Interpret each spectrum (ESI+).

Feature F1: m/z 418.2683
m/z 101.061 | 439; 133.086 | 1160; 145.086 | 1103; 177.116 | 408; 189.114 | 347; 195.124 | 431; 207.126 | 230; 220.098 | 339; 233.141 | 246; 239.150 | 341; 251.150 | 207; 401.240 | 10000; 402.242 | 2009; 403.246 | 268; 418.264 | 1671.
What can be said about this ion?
C17H40NO10+; most likely C17H36O10 as [M+NH4]+. No structure assigned. Likely class: Glycerolipids. Retention 2.4 min.
Peak assignments: 418.264: C17H40NO10+ (precursor) | 401.240: C17H37O10+ | 195.124: C8H19O5+ | 145.086: C7H13O3+ | 133.086: C6H13O3+ | 101.061: C5H9O2+
Possible structures for C17H36O10 [M+NH4]+ (probability): OCCOCCOCCOCCOCC(O)COCCOCCOCCO (in silico) 0.06 | OCCOCCOCCOCCOCCOCC(O)COCCOCCO (in silico) 0.05 | other 0.89

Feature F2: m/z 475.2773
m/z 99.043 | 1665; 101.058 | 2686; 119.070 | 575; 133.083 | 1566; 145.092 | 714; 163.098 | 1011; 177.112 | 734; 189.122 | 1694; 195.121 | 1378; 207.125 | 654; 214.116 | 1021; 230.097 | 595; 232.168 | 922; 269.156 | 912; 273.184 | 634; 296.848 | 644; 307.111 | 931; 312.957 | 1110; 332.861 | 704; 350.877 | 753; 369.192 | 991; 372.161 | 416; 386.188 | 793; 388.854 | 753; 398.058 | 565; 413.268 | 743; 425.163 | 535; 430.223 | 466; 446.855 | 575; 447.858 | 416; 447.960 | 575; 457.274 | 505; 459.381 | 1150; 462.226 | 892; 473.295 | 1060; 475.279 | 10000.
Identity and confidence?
Precursor loses C2H7N to 430.223. Formula: undetermined. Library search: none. Retention 2.4 min.

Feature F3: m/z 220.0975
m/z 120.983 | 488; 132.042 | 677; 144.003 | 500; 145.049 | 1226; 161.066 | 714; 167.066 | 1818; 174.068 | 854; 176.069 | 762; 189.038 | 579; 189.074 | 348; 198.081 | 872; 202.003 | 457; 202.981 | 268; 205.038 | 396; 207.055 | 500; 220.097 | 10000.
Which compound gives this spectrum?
Best ion formula, uncertain: C12H14NO3+. This scan alone may not settle the call. Retention 2.4 min.

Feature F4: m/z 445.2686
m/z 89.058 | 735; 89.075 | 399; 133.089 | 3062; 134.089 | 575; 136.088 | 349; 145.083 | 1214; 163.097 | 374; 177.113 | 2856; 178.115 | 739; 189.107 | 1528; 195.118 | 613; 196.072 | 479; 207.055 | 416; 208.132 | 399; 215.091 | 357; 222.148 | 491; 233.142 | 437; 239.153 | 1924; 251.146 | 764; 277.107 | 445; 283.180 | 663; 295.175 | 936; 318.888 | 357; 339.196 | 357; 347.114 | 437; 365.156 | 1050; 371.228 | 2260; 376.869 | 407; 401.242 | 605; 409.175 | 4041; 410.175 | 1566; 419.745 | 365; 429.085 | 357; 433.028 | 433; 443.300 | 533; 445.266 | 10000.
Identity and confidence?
Best ion formula, uncertain: C19H41O11+. This scan alone may not settle the call. Retention 2.5 min.

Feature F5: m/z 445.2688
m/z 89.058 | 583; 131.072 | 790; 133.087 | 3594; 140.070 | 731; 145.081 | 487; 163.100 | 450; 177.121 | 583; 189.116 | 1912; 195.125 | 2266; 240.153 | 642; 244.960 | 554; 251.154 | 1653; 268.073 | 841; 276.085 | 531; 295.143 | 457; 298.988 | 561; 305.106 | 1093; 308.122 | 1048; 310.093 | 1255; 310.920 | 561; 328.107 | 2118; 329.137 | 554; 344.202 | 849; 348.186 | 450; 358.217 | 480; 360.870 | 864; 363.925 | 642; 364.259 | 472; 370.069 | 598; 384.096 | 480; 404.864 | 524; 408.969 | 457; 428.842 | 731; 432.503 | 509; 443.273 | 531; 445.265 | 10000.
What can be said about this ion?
Best ion formula, uncertain: C19H41O11+. This scan alone may not settle the call. Retention 2.5 min.

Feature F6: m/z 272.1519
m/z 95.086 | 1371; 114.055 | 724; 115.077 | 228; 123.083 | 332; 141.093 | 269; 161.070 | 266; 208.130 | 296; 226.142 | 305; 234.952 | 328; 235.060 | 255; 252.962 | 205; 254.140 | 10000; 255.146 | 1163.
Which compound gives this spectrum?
Precursor loses H2O to 254.140. Formula candidates: C13H22NO5+ 0.62. If right, neutral C13H21NO5, [M+H]+. If C13H22NO5+: fragment formulas: 254.140 C13H20NO4+, 114.055 C5H8NO2+, 95.086 C7H11+. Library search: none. Retention 2.5 min.

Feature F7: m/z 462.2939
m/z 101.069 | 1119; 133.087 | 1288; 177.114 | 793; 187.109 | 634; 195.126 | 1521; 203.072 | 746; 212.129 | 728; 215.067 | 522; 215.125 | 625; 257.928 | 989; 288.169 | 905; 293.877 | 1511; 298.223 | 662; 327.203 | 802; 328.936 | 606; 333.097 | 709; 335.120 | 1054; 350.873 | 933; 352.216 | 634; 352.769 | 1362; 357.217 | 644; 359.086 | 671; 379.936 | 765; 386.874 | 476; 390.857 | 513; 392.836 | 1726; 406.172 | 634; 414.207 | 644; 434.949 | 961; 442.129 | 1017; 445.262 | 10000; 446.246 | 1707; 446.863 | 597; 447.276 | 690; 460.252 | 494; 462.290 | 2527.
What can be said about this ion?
C19H44NO11+; most likely C19H40O11 as [M+NH4]+. No structure assigned. Likely class: Glycerolipids. This scan alone may not settle the call. Retention 2.5 min.
Peak assignments: 462.290: C19H44NO11+ (precursor) | 445.262: C19H41O11+ | 327.203: C14H31O8+ | 212.129: C11H18NO3+ | 203.072: C12H11O3+ | 177.114: C8H17O4+ | 133.087: C6H13O3+
Possible structures for C19H40O11 [M+NH4]+ (probability): OCCOCCOCCOCCOCCOCC(O)COCCOCCOCCO (in silico) 0.07 | OCCOCCOCCOCCOCC(O)COCCOCCOCCOCCO (in silico) 0.05 | other 0.88

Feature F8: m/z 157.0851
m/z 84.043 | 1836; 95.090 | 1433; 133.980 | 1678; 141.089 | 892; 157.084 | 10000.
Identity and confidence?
Best ion formula, uncertain: C6H14NaO3+. This scan alone may not settle the call. Retention 2.7 min.

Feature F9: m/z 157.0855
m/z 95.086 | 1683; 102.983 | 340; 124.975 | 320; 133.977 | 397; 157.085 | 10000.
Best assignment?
Best ion formula, uncertain: C8H13O3+. This scan alone may not settle the call. Retention 2.7 min.
Peak assignments: 157.085: C8H13O3+ (precursor) | 95.086: C7H11+
Possible structures for C8H12O3 [M+H]+ (probability): 6,7-dimethyl-2,4-dioxabicyclo[3.2.1]octan-3-one, CC1C2CC(OC(=O)O2)C1C 0.08 | 4,5,6,7,8,8a-hexahydro-3aH-cyclohepta[d][1,3]dioxol-2-one, O=C1OC2CCCCCC2O1 0.03 | 5-methyl-3a,4,5,6,7,7a-hexahydro-1,3-benzodioxol-2-one, CC1CCC2OC(=O)OC2C1 0.03 | other 0.86

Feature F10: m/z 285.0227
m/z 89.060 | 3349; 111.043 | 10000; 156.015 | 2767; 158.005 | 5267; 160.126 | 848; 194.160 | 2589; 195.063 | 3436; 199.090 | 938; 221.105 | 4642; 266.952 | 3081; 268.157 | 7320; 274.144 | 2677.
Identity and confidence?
Best ion formula, uncertain: C10H10ClN4O2S+. This scan alone may not settle the call. Retention 2.8 min.

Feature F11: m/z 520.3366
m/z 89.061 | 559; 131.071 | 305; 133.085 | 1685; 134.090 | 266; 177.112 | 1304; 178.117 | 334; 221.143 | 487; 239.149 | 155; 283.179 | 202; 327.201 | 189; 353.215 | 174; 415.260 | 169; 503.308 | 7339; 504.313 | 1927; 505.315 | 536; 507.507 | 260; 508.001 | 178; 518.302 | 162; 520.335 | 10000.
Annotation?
[M+NH4]+ of C22H46O12, probably undecaethylene glycol, OCCOCCOCCOCCOCCOCCOCCOCCOCCOCCOCCO. Likely class: Organooxygen compounds. Retention 2.8 min.
Peak assignments: 520.335: C22H50NO12+ (precursor) | 503.308: C22H47O12+ | 177.112: C8H17O4+ | 133.085: C6H13O3+ | 131.071: C6H11O3+ | 89.061: C4H9O2+
Possible structures for C22H46O12 [M+NH4]+ (probability): undecaethylene glycol, OCCOCCOCCOCCOCCOCCOCCOCCOCCOCCOCCO 0.84 | other 0.16

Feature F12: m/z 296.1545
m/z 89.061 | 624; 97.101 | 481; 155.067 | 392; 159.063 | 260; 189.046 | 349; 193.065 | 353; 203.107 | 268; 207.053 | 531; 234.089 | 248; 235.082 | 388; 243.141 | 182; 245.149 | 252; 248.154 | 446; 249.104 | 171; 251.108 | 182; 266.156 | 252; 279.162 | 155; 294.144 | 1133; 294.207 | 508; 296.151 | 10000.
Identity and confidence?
Low-mass fragments fit 97.101 C7H13+, 89.061 C4H9O2+. Formula: undetermined. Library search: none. Retention 2.9 min.

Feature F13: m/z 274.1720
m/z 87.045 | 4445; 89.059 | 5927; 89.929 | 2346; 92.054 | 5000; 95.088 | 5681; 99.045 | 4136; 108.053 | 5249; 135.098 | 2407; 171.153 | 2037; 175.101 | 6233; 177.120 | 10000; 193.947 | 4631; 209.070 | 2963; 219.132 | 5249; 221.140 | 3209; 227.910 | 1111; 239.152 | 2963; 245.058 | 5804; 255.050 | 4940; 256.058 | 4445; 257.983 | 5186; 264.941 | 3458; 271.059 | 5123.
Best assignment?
Low-mass fragments fit 89.059 C4H9O2+. Formula: undetermined. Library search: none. Retention 2.9 min.

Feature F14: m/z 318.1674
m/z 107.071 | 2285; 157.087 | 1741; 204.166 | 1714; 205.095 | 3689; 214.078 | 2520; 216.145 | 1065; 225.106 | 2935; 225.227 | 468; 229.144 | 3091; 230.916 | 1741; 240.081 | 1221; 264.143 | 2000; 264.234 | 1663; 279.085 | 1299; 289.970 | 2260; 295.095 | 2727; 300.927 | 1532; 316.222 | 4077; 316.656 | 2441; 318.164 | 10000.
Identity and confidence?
Best ion formula, uncertain: C16H25NNaO4+. This ion alone may not settle the call. Much of the strong signal is not assigned to this ion. Retention 3.0 min.

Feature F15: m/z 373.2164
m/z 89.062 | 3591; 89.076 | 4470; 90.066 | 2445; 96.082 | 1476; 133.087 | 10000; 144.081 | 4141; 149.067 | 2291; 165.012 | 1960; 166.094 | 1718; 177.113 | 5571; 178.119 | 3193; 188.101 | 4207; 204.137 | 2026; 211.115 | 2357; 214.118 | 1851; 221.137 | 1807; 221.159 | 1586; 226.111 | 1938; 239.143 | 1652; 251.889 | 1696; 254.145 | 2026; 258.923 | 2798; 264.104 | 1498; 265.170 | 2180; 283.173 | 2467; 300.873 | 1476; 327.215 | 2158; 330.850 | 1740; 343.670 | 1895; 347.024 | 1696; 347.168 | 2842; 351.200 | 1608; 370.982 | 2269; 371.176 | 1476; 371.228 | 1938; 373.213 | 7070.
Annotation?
Low-mass fragments fit 96.082 C6H10N+, 89.062 C4H9O2+. Formula: undetermined. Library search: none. Retention 3.2 min.

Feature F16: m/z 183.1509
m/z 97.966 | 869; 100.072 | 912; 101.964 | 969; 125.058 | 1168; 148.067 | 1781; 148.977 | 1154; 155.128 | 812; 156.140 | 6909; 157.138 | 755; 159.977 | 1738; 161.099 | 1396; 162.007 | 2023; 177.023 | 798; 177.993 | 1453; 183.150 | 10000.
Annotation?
Composition C10H19N2O+; not identified further. This scan alone may not settle the call. Retention 3.3 min.

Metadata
Species: Homo sapiens
Mass spectrometer: maXis
Sample metadata: material: facial skin swab; clinical group: healthy; method: C18 reverse phase, ESI positive, maXis; extract: ethanol-water 1:1
Project: Shiseido skin samples
